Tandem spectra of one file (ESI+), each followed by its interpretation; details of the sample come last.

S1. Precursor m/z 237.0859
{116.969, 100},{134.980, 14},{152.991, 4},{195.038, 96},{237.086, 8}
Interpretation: Likely calcium adduct ion: CaC8H21O3S+. Elutes at 42.3 min.

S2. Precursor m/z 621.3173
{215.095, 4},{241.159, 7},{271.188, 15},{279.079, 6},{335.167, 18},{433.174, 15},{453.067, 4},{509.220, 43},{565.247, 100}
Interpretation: Ion formula C33H51O7P2+; adduct and structure open. This scan alone may not settle the call. Elutes at 42.4 min.

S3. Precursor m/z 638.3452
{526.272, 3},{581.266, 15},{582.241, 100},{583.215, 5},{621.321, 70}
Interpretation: Tentative composition C33H54NO7P2+. This ion alone may not settle the call. Some main peaks are unassigned, so the spectrum may be mixed. Elutes at 42.5 min.

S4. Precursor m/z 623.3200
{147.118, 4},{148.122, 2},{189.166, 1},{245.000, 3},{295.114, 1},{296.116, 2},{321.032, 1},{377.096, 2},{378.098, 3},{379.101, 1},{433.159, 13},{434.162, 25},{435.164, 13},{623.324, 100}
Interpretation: Likely formula C33H50O7P2 ([M+H]+, ion C33H51O7P2+). What was isolated is the M+2 isotope of that ion. Elutes at 42.5 min.

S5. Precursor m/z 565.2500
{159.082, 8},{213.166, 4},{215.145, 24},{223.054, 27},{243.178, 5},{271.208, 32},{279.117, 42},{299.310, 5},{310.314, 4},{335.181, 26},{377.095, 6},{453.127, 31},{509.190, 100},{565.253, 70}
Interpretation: Tentative composition C29H43O7P2+. Elutes at 42.5 min.
Annotated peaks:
565.253 = precursor
509.190 = C25H35O7P2+
453.127 = C21H27O7P2+
377.095 = C15H23O7P2+
271.208 = C19H27O+
243.178 = C17H23O+
215.145 = C15H19O+
213.166 = C16H21+
159.082 = C11H11O+

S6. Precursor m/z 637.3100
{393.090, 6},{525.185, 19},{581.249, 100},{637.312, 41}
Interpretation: Formula candidates: C29H49O15+ 0.35. Neutral losses: C4H8 to 581.249. Elutes at 42.5 min.

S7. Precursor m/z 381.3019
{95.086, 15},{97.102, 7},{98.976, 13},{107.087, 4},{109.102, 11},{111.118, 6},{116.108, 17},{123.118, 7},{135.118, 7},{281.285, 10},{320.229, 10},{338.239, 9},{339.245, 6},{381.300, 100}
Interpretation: Small ions: 111.118 C8H15+, 97.102 C7H13+. Elutes at 42.6 min.

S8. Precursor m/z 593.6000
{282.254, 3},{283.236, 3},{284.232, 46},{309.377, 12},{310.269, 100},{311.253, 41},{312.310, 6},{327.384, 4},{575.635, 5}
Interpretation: Tentative composition C38H77N2O2+. This scan alone may not settle the call. Some main peaks are unassigned, so the spectrum may be mixed. Elutes at 42.8 min.

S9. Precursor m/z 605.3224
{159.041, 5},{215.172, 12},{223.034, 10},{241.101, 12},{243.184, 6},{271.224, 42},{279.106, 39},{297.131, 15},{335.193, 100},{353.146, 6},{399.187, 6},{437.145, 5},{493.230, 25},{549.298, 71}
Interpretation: Likely Bis (2,4-di-tert-butylphenyl) pentaerythritol diphosphite, CC(C)(C)c1ccc(OP2OCC3(CO2)COP(Oc2ccc(C(C)(C)C)cc2C(C)(C)C)OC3)c(C(C)(C)C)c1 (C33H50O6P2, [M+H]+). Likely class: Benzene and substituted derivatives. This scan alone may not settle the call. Elutes at 42.8 min.
Candidates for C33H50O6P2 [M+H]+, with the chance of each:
Bis (2,4-di-tert-butylphenyl) pentaerythritol diphosphite, CC(C)(C)c1ccc(OP2OCC3(CO2)COP(Oc2ccc(C(C)(C)C)cc2C(C)(C)C)OC3)c(C(C)(C)C)c1 0.73
something else 0.27
Annotated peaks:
549.298 = C30H47O5P2+
493.230 = C26H39O5P2+

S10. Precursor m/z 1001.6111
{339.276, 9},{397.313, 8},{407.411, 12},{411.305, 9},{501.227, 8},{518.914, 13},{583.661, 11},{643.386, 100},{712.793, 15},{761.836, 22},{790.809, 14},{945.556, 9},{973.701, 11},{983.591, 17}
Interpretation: Tentative composition C52H89O18+. This scan alone may not settle the call. Elutes at 42.8 min.

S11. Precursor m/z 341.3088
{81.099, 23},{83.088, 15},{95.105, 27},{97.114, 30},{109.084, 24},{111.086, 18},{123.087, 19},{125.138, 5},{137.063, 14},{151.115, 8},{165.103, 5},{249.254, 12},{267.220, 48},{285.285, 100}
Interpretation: Ion formula C21H41O3+; adduct and structure open. This scan alone may not settle the call. Some main peaks are unassigned, so the spectrum may be mixed. Elutes at 43.1 min.

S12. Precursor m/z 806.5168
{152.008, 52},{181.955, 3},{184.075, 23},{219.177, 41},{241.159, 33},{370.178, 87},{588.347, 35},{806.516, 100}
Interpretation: [M+Na]+ of C48H69N3O6; a weak lead is CC(C)Cc1cc(Cn2c(=O)n(Cc3cc(CC(C)C)c(O)c(C(C)(C)C)c3)c(=O)n(Cc3cc(CC(C)C)c(O)c(C(C)(C)C)c3)c2=O)cc(C(C)(C)C)c1O or something close to it. Likely class: Benzene and substituted derivatives. Elutes at 43.2 min.
Candidates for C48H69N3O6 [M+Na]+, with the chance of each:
Irganox 3114, CC(C)(C)c1cc(Cn2c(=O)n(Cc3cc(C(C)(C)C)c(O)c(C(C)(C)C)c3)c(=O)n(Cc3cc(C(C)(C)C)c(O)c(C(C)(C)C)c3)c2=O)cc(C(C)(C)C)c1O 0.30
CC(C)Cc1cc(Cn2c(=O)n(Cc3cc(CC(C)C)c(O)c(C(C)(C)C)c3)c(=O)n(Cc3cc(CC(C)C)c(O)c(C(C)(C)C)c3)c2=O)cc(C(C)(C)C)c1O 0.03
something else 0.67
Annotated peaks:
806.516 = precursor
152.008 = C3H3N3NaO3+

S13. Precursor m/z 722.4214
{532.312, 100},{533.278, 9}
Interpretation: [M+Na]+ of C42H57N3O6; best candidate, uncertain: Antioxidant TH-1790, Cc1cc(C(C)(C)C)c(O)c(C)c1Cn1c(=O)n(Cc2c(C)cc(C(C)(C)C)c(O)c2C)c(=O)n(Cc2c(C)cc(C(C)(C)C)c(O)c2C)c1=O. Likely class: Benzene and substituted derivatives. This scan alone may not settle the call. Elutes at 43.3 min.
Candidates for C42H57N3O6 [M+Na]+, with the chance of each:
Antioxidant TH-1790, Cc1cc(C(C)(C)C)c(O)c(C)c1Cn1c(=O)n(Cc2c(C)cc(C(C)(C)C)c(O)c2C)c(=O)n(Cc2c(C)cc(C(C)(C)C)c(O)c2C)c1=O 0.53
CCc1cc(Cn2c(=O)n(Cc3cc(CC)c(O)c(C(C)(C)C)c3)c(=O)n(Cc3cc(CC)c(O)c(C(C)(C)C)c3)c2=O)cc(C(C)(C)C)c1O 0.03
CC(C)c1cc(Cn2c(=O)n(Cc3cc(C(C)C)c(O)c(C(C)C)c3)c(=O)n(Cc3cc(C(C)C)c(O)c(C(C)C)c3)c2=O)cc(C(C)C)c1O 0.03
something else 0.41

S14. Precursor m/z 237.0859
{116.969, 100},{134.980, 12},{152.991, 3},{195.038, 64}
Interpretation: Likely calcium adduct ion: CaC8H21O3S+. Elutes at 43.4 min.

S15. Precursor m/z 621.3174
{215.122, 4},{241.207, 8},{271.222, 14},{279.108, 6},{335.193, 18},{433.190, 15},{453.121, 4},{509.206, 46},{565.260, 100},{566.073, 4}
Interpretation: Likely formula C33H50O7P2 ([M+H]+, ion C33H51O7P2+). Likely class: Benzene and substituted derivatives. This scan alone may not settle the call. Elutes at 43.6 min.
Candidates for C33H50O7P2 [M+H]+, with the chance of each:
CC(C)(C)c1ccc(OP2OCC3(CO2)COP(=O)(Oc2ccc(C(C)(C)C)cc2C(C)(C)C)OC3)c(C(C)(C)C)c1 0.29
CC(C)(C)c1ccc(OP2(=O)OCC3(CO2)COP(=O)(c2ccc(C(C)(C)C)cc2C(C)(C)C)OC3)c(C(C)(C)C)c1 (in silico) 0.03
something else 0.68
Annotated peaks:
565.260 = C29H43O7P2+
433.190 = C20H35O6P2+

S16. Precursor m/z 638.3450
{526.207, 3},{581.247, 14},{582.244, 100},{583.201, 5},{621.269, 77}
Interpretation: Tentative composition C33H54NO7P2+. This ion alone may not settle the call. Some main peaks are unassigned, so the spectrum may be mixed. Elutes at 43.6 min.

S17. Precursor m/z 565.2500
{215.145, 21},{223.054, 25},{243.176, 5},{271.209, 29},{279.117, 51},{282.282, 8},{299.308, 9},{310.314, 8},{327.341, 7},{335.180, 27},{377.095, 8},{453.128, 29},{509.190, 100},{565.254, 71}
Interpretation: Tentative composition C29H43O7P2+. Elutes at 43.6 min.
Annotated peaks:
565.254 = precursor
509.190 = C25H35O7P2+
453.128 = C21H27O7P2+
377.095 = C15H23O7P2+
271.209 = C19H27O+
243.176 = C17H23O+
215.145 = C15H19O+

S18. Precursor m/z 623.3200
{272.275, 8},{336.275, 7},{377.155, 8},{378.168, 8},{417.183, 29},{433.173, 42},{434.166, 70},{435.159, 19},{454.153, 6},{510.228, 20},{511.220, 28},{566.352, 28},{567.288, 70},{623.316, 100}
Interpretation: Tentative composition C33H51O7P2+. What was isolated is the M+2 isotope of that ion. Elutes at 43.6 min.

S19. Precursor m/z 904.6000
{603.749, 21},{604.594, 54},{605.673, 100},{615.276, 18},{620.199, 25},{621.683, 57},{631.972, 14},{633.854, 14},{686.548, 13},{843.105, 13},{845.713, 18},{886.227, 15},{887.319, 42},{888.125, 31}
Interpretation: Tentative composition C47H87NO13P+. Some main peaks are unassigned, so the spectrum may be mixed. Elutes at 43.6 min.

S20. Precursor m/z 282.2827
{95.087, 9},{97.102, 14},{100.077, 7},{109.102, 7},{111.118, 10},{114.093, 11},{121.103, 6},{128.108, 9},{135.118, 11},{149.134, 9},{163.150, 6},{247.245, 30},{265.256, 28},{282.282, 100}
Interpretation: A weak lead: FA 18:1 amide, C18H35NO, [M+H]+. Elutes at 43.7 min.
Annotated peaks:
282.282 = precursor
265.256 = C18H33O+
247.245 = C18H31+
149.134 = C11H17+
135.118 = C10H15+
128.108 = C7H14NO+
121.103 = C9H13+
114.093 = C6H12NO+
111.118 = C8H15+
109.102 = C8H13+
100.077 = C5H10NO+
97.102 = C7H13+
95.087 = C7H11+

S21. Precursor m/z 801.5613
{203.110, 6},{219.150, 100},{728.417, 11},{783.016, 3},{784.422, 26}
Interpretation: Tentative composition C48H73N4O6+. This ion alone may not settle the call. Elutes at 43.7 min.
Annotated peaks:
203.110 = C13H15O2+

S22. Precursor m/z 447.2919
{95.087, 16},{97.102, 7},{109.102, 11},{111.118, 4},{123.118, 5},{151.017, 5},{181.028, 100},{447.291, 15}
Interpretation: Likely formula C23H43O6P ([M+H]+, ion C23H44O6P+). Elutes at 43.7 min.
Candidates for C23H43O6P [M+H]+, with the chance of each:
CCCCCCCCCCCCCCCCCC(=O)OCC12COP(=O)(OC1)OC2 (in silico) 0.17
something else 0.83
Annotated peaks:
447.291 = precursor
181.028 = C5H10O5P+
151.017 = C4H8O4P+
123.118 = C9H15+
111.118 = C8H15+
109.102 = C8H13+
97.102 = C7H13+
95.087 = C7H11+

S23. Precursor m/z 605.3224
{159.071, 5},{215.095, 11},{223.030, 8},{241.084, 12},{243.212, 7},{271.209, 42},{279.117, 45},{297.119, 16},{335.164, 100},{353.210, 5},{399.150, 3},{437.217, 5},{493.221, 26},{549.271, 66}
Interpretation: Ion formula C33H51O6P2+; adduct and structure open. This scan alone may not settle the call. Elutes at 43.8 min.

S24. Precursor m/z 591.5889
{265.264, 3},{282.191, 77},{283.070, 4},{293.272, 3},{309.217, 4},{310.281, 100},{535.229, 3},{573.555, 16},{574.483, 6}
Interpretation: Formula candidates: C38H75N2O2+ 0.49. Elutes at 43.8 min.

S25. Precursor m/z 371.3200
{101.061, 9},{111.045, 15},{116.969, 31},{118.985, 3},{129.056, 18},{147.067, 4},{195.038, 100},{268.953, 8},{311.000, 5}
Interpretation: Ion formula C22H43O4+; adduct and structure open. This scan alone may not settle the call. Some main peaks are unassigned, so the spectrum may be mixed. Elutes at 44.1 min.

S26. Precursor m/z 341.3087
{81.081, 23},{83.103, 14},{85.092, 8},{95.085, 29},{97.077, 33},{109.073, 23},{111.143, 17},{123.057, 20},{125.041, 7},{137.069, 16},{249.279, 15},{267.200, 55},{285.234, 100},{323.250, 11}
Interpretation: Ion formula C21H41O3+; adduct and structure open. This scan alone may not settle the call. Some main peaks are unassigned, so the spectrum may be mixed. Elutes at 44.2 min.

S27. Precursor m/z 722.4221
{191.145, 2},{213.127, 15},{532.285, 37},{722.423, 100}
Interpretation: Likely formula C42H57N3O6 ([M+Na]+, ion C42H57N3NaO6+). Likely class: Benzene and substituted derivatives. Elutes at 44.4 min.
Candidates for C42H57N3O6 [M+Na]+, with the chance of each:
Antioxidant TH-1790, Cc1cc(C(C)(C)C)c(O)c(C)c1Cn1c(=O)n(Cc2c(C)cc(C(C)(C)C)c(O)c2C)c(=O)n(Cc2c(C)cc(C(C)(C)C)c(O)c2C)c1=O 0.30
CCc1cc(Cn2c(=O)n(Cc3cc(CC)c(O)c(C(C)(C)C)c3)c(=O)n(Cc3cc(CC)c(O)c(C(C)(C)C)c3)c2=O)cc(C(C)(C)C)c1O 0.04
CC(C)c1cc(Cn2c(=O)n(Cc3cc(C(C)C)c(O)c(C(C)C)c3)c(=O)n(Cc3cc(C(C)C)c(O)c(C(C)C)c3)c2=O)cc(C(C)C)c1O 0.04
something else 0.62
Annotated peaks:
722.423 = precursor
191.145 = C13H19O+

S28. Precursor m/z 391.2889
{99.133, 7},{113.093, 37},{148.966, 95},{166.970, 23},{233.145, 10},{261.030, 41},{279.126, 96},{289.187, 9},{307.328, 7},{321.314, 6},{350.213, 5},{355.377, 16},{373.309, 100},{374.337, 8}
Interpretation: Tentative composition C24H39O4+. This scan alone may not settle the call. Some main peaks are unassigned, so the spectrum may be mixed. Elutes at 44.4 min.

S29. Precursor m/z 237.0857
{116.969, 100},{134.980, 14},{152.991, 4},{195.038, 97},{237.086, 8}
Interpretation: Likely calcium adduct ion: CaC8H21O3S+. Elutes at 44.5 min.

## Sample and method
Source: Mus musculus
Mass spectrometer: LTQ Orbitrap Velos
Preparation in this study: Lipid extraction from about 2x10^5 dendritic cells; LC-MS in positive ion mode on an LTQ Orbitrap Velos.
Sample: time: 12 h; material: dendritic cells; treatment: West Nile virus wild type (WNV-NY); method: lipidomics, positive mode, LTQ Orbitrap Velos
Project: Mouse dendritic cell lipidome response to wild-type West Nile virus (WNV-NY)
Keywords: omics, proteomics, West Nile virus
Repository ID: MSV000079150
